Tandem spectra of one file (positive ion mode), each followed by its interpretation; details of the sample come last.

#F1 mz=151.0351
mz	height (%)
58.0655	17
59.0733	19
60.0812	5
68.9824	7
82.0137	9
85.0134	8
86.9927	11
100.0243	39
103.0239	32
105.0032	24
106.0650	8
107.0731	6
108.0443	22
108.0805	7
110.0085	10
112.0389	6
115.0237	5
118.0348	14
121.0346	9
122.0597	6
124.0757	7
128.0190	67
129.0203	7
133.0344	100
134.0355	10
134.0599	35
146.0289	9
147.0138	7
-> Reads as magnesium adduct ion (MgC5H7N2O2+). A better scan would help confirm this. Eluted at 0.3 min.

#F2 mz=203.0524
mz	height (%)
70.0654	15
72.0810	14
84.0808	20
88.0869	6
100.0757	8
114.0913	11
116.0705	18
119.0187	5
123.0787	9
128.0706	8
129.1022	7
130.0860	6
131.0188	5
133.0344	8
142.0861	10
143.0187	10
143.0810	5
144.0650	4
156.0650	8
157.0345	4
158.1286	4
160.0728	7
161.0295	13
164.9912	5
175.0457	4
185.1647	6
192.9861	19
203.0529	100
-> No confident match or formula. Eluted at 0.3 min.

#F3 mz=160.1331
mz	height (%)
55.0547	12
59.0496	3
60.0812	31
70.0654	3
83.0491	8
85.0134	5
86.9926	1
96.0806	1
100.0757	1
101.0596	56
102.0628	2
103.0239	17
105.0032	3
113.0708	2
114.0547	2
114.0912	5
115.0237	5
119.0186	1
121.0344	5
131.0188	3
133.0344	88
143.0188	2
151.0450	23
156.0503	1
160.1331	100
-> Composition C8H18NO2+; not identified further. A better scan would help confirm this. Eluted at 0.3 min.

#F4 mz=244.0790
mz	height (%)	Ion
70.0654	8	C4H8N+ (loss of C4H7NaO6)
72.0810	6	C4H10N+ (loss of C4H5NaO6)
84.0808	11	C5H10N+ (loss of C3H5NaO6)
100.0757	4	C5H10NO+ (loss of C3H5NaO5)
114.0910	1	C6H12NO+ (loss of C2H3NaO5)
119.0190	3
130.0861	3	C6H12NO2+ (loss of C2H3NaO4)
142.0347	1	C2H8NO6+ (loss of C6H7Na)
143.0182	3
145.0343	3
153.1022	1
155.0189	3
157.0345	3
160.9610	11
173.0294	2
178.9715	4
185.0291	3
186.9766	5
190.9885	4
198.0609	2
204.9873	3
216.9872	4
220.9811	9
221.0512	1
226.0690	16	C8H13NNaO5+ (loss of H2O)
227.1389	1
234.9973	14
244.0791	100	C8H15NNaO6+ precursor
-> Likely formula C8H15NO6 ([M+Na]+, ion C8H15NNaO6+). A better scan would help confirm this. Eluted at 0.3 min.
Ranked candidates for C8H15NO6 [M+Na]+: N-acetylglucosamine, CC(=O)NC1C(O)OC(CO)C(O)C1O 0.20; CN(C=O)C1C(O)OC(CO)C(O)C1O 0.11; N-Acetyl-D-Mannosamine, CC(=O)NC(C=O)C(O)C(O)C(O)CO 0.07; none of these 0.62

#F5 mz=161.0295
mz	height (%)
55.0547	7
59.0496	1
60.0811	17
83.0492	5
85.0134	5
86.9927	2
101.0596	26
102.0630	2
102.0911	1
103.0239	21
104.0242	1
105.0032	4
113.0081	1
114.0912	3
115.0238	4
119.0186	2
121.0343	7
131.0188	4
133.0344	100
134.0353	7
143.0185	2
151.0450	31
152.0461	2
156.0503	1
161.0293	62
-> Reads as magnesium adduct ion (MgC4H9O5+). Eluted at 0.3 min.

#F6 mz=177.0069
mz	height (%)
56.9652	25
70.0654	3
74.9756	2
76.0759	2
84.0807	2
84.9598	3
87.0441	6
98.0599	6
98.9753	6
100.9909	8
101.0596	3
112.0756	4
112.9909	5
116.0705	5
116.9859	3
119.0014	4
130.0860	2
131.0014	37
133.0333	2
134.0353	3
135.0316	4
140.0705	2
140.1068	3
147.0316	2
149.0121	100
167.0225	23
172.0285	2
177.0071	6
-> Reads as calcium adduct ion (CaC4H9O5+). Eluted at 0.3 min.

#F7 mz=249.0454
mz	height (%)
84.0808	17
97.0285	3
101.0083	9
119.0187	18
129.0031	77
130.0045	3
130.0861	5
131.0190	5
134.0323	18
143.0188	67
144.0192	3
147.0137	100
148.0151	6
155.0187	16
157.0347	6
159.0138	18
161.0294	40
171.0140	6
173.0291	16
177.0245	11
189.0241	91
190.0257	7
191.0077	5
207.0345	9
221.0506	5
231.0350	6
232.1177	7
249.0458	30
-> Neutral losses: C2H4O2 to 189.0241. Eluted at 0.3 min.

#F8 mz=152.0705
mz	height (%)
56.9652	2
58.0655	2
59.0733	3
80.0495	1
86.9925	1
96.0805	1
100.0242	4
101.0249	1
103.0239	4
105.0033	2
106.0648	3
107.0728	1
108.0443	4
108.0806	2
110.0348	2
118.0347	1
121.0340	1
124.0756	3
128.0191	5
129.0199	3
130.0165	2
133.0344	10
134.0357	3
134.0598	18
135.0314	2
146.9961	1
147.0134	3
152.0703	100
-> Composition C8H10NO2+; not identified further. Possibly formed in the source. Eluted at 0.3 min.

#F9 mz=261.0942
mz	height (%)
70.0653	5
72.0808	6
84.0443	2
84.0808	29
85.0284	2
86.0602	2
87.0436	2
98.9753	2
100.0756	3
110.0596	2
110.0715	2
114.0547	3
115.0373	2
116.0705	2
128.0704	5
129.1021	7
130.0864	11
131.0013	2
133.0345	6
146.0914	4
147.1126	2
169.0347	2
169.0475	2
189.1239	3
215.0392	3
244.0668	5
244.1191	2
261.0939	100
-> Ranked ion formulas (unconfirmed): C7H13N6O5+, score 0.08. Neutral losses: NH3 to 244.0668. By mass alone: 130.0864 C6H12NO2+, 129.1021 C6H13N2O+, 128.0704 C6H10NO2+, 116.0705 C5H10NO2+, 114.0547 C5H8NO2+, 100.0756 C5H10NO+, 87.0436 C4H7O2+, 86.0602 C4H8NO+, 85.0284 C4H5O2+, 84.0808 C5H10N+, 84.0443 C4H6NO+, 72.0808 C4H10N+, 70.0653 C4H8N+. Eluted at 0.3 min.

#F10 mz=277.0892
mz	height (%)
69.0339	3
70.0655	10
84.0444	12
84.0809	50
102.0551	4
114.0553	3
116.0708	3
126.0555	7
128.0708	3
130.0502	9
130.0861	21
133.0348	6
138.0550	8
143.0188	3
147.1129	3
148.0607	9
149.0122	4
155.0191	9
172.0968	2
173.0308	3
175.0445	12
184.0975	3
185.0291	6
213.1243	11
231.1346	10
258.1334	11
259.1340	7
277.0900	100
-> By mass alone: 138.0550 C7H8NO2+, 130.0861 C6H12NO2+, 130.0502 C5H8NO3+, 128.0708 C6H10NO2+, 116.0708 C5H10NO2+, 114.0553 C5H8NO2+, 102.0551 C4H8NO2+, 84.0809 C5H10N+, 84.0444 C4H6NO+, 70.0655 C4H8N+, 69.0339 C4H5O+. Eluted at 0.3 min.

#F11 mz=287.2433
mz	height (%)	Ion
70.0655	24	C4H8N+
72.0810	13	C4H10N+
84.0441	4
84.0809	30	C5H10N+
85.0281	3
86.0963	3
97.0286	4	C5H5O2+ (loss of C9H26N4)
100.0757	100	C5H10NO+ (loss of C9H21N3O)
108.0442	3
110.0714	11	C5H8N3+ (loss of C9H23NO2)
116.0705	4	C5H10NO2+ (loss of C9H21N3)
126.0549	13	C6H8NO2+ (loss of C8H23N3)
128.0704	5	C6H10NO2+ (loss of C8H21N3)
130.0866	5	C6H12NO2+ (loss of C8H19N3)
143.0190	3
156.0767	4
158.0926	4
168.0656	4
171.1490	88	C9H19N2O+ (loss of C5H12N2O)
184.9693	4
223.1076	3
226.9791	9
268.9903	3
269.1169	3
269.2326	4	C14H29N4O+ (loss of H2O)
270.0992	5
270.1322	4
287.2428	25	C14H31N4O2+ precursor
-> Tentatively N1,N12-Diacetylspermine, CC(=O)NCCCNCCCCNCCCNC(C)=O (C14H30N4O2, [M+H]+). Class: Carboximidic acids and derivatives. Eluted at 0.3 min.
Ranked candidates for C14H30N4O2 [M+H]+: N1,N12-Diacetylspermine, CC(=O)NCCCNCCCCNCCCNC(C)=O 0.69; none of these 0.31

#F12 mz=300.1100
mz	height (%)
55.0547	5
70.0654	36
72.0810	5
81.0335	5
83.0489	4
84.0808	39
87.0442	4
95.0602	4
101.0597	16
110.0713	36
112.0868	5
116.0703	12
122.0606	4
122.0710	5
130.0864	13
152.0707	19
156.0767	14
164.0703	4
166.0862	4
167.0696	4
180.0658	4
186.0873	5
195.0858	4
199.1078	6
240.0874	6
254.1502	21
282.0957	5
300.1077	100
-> Ranked ion formulas (unconfirmed): C13H19ClN3O3+, score 0.22. By mass alone: 156.0767 C6H10N3O2+, 152.0707 C8H10NO2+, 130.0864 C6H12NO2+, 122.0710 C6H8N3+, 122.0606 C7H8NO+, 116.0703 C5H10NO2+, 112.0868 C5H10N3+, 110.0713 C5H8N3+, 101.0597 C5H9O2+, 95.0602 C5H7N2+, 87.0442 C4H7O2+, 84.0808 C5H10N+, 83.0489 C5H7O+, 81.0335 C5H5O+, 72.0810 C4H10N+, 70.0654 C4H8N+, 55.0547 C4H7+. Eluted at 0.3 min.

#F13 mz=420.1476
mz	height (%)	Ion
59.9077	1
60.0849	1
70.0653	1	C4H8N+
84.0807	7	C5H10N+
89.9278	1
108.0590	1
126.0541	1	C6H8NO2+
130.0862	2	C6H12NO2+
258.0947	12	C9H17NNaO6+ (loss of C6H10O5)
288.0095	2
312.9088	2
407.4953	2
420.1471	100	C15H27NNaO11+ precursor
-> Ion formula probably C15H27NNaO11+. Eluted at 0.3 min.

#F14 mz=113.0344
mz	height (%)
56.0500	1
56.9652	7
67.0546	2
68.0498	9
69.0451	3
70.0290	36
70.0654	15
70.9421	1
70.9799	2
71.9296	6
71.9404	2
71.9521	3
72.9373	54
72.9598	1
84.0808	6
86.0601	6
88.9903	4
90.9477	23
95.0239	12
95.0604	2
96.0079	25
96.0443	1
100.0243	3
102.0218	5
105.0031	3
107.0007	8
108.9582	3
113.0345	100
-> [M+H]+ of C4H4N2O2, probably Uracil, O=c1cc[nH]c(=O)[nH]1. Eluted at 0.3 min.

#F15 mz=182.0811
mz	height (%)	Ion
56.9652	2
69.0337	2
70.0654	3
81.0449	2
84.0444	2
84.0808	3
87.0441	94	C4H7O2+ (loss of C5H5NO)
91.0541	7	C7H7+ (loss of C2H5NO3)
95.0490	3
96.0443	100	C5H6NO+ (loss of C4H6O2)
97.0478	2
110.0599	3
119.0490	20	C8H7O+ (loss of CH5NO2)
120.0442	2
122.0598	3
123.0439	34	C7H7O2+ (loss of C2H5NO)
131.0190	4
136.0217	3
136.0756	86	C8H10NO+ (loss of CH2O2)
137.0794	3
138.0548	13	C7H8NO2+ (loss of C2H4O)
147.0439	16	C9H7O2+ (loss of H2O + NH3)
154.0345	6
154.0728	3
159.0128	4
164.0702	12	C9H10NO2+ (loss of H2O)
165.0545	30	C9H9O3+ (loss of NH3)
182.0808	91	C9H12NO3+ precursor
-> Tentatively Tyrosine, NC(Cc1ccc(O)cc1)C(=O)O (C9H11NO3, [M+H]+). Eluted at 0.3 min.
Ranked candidates for C9H11NO3 [M+H]+: Tyrosine, NC(Cc1ccc(O)cc1)C(=O)O 0.66; none of these 0.34

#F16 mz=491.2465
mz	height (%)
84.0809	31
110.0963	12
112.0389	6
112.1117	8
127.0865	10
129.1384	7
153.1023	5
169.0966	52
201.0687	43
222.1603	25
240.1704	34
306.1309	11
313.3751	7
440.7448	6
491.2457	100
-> Ranked ion formulas (unconfirmed): C28H35N4O2S+, score 0.19. By mass alone: 153.1023 C8H13N2O+, 129.1384 C7H17N2+, 127.0865 C6H11N2O+, 112.1117 C7H14N+, 112.0389 C5H6NO2+, 110.0963 C7H12N+, 84.0809 C5H10N+. Eluted at 0.4 min.

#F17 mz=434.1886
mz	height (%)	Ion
70.0654	7	C4H8N+
72.0810	18	C4H10N+
84.0809	3	C5H10N+
112.0392	4	C5H6NO2+
112.1121	5	C7H14N+
127.0865	15	C6H11N2O+
129.1386	3	C7H17N2+
151.0863	3	C8H11N2O+
159.0587	4	C6H11N2OS+
169.0970	39	C8H13N2O2+
183.1126	5	C9H15N2O2+
201.0690	26
222.1601	2	C12H20N3O+
235.0571	5
240.1707	4	C12H22N3O2+ (loss of C5H10N2O2S2)
252.0827	2	C8H18N3O2S2+ (loss of C9H14N2O2)
257.1966	5	C12H25N4O2+ (loss of C5H7NO2S2)
266.0988	2	C9H20N3O2S2+ (loss of C8H12N2O2)
272.1422	5	C12H22N3O2S+ (loss of C5H10N2O2S)
304.1135	3	C12H22N3O2S2+ (loss of C5H10N2O2)
306.1297	5	C12H24N3O2S2+ (loss of C5H8N2O2)
323.1566	12	C12H27N4O2S2+ (loss of C5H5NO2)
374.1687	3
375.1513	3	C15H27N4O3S2+ (loss of C2H5NO)
392.1785	5	C15H30N5O3S2+ (loss of C2H2O)
416.1783	8	C17H30N5O3S2+ (loss of H2O)
417.1650	2
434.1885	100	C17H32N5O4S2+ precursor
-> Likely formula C17H31N5O4S2 ([M+H]+, ion C17H32N5O4S2+). Class: Carboxylic acids and derivatives. Eluted at 0.4 min.

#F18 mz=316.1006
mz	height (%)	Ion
60.0447	4	C2H6NO+
70.0653	39	C4H8N+
72.0811	5	C4H10N+
84.0809	46	C5H10N+
95.0493	4	C6H7O+
98.0602	4	C5H8NO+
107.0494	4	C7H7O+
110.0711	4
116.0705	22	C5H10NO2+
122.0712	29
129.1022	14
130.0859	6	C6H12NO2+ (loss of C5H7NaO6)
134.0598	4	C8H8NO+ (loss of C3H11NaO7)
142.0862	4	C7H12NO2+ (loss of C4H7NaO6)
150.0553	12	C8H8NO2+ (loss of C3H11NaO6)
151.0391	19	C8H7O3+ (loss of C3H12NNaO5)
152.0699	4	C8H10NO2+ (loss of C3H9NaO6)
178.0495	13	C9H8NO3+ (loss of C2H11NaO5)
179.0335	29	C9H7O4+ (loss of C2H12NNaO4)
182.0443	7	C8H8NO4+ (loss of C3H11NaO4)
196.0614	7
199.1064	8
201.1235	5
208.0570	5	C8H11NNaO4+ (loss of C3H8O4)
226.0692	22	C8H13NNaO5+ (loss of C3H6O3)
244.0796	14	C8H15NNaO6+ (loss of C3H4O2)
298.0913	5
316.1013	100	C11H19NNaO8+ precursor
-> Tentatively N-Acetylmuramic Acid, CC(=O)NC1C(O)OC(CO)C(O)C1OC(C)C(=O)O or a related isomer (C11H19NO8, [M+Na]+). Eluted at 0.4 min.
Ranked candidates for C11H19NO8 [M+Na]+: N-Acetylmuramic Acid, CC(=O)NC1C(O)OC(CO)C(O)C1OC(C)C(=O)O 0.52; none of these 0.48

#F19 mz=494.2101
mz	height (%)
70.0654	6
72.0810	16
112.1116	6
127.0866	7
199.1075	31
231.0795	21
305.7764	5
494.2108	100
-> Ranked ion formulas (unconfirmed): C27H32N3O4S+, score 0.43. By mass alone: 127.0866 C6H11N2O+, 112.1116 C7H14N+, 72.0810 C4H10N+, 70.0654 C4H8N+. Eluted at 0.4 min.

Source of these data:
Species: Mus musculus
Instrument: Q Exactive
Sample: strain: C57BL/6N; sleep: sleep deprivation; latitude and longitude as deposited: 42.06 N, 87.67 W; material: stool; time: surgery; method: C18 reverse phase, positive mode, Q Exactive; extract: methanol-water (1:1); treatment: MV
Data set: ONR Primary - Stool
Tags: sleep, GNPS, ONR, Stool, Metabolomics
